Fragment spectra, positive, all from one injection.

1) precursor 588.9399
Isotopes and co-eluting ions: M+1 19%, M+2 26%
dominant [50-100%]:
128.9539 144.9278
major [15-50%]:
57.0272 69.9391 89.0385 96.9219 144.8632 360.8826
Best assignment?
Likely inorganic or metal-containing ion. Confidence 0.65. tR 25 s.

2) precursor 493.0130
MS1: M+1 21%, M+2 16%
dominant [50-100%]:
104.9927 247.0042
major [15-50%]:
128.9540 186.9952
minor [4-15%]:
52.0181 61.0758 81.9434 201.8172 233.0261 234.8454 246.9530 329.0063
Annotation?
No confident formula. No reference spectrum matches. tR 30 s.

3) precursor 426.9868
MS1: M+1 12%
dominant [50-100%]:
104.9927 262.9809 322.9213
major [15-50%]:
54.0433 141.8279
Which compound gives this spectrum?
Likely inorganic or metal-containing ion. Confidence 0.65. tR 54 s.

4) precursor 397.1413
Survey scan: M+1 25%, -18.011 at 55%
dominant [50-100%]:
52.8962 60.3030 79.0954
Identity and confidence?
Composition C21H26KO5+; not identified further. This ion alone may not settle the call. Some main peaks are unassigned, so the spectrum may be mixed. tR 58 s.

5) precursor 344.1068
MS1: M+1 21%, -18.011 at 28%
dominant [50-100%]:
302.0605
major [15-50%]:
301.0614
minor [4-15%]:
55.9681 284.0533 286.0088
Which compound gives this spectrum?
Losses from the precursor: C3H6 to 302.0605. Tentative formulas, best first: C17H18N3O3S+ (score 0.19, explains 45%); C25H14NO+ (score 0.14, explains 45%). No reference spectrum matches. tR 94 s.

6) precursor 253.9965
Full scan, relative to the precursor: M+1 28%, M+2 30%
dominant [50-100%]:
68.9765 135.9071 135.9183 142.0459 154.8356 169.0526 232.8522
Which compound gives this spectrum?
Likely inorganic or metal-containing ion. Confidence 0.65. tR 95 s.

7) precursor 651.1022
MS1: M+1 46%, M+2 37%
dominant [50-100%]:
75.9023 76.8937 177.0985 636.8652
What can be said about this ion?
Likely inorganic or metal-containing ion. Confidence 0.65. tR 106 s.

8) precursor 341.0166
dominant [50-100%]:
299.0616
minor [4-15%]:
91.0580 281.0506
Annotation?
Likely siloxane background ion. Confidence 0.95. The spectrum may be mixed. tR 118 s.

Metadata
Source: Homo sapiens
Mass spectrometer: Thermo Scientific Q Exactive Orbitrap
Material: cerebrospinal fluid
Clinical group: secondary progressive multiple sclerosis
Treatment: intracerebroventricular transplantation of allogeneic neural stem cells
Time: run-in start (before transplantation)
Method: lipidomics positive mode
Sample metadata: time group: START
Study: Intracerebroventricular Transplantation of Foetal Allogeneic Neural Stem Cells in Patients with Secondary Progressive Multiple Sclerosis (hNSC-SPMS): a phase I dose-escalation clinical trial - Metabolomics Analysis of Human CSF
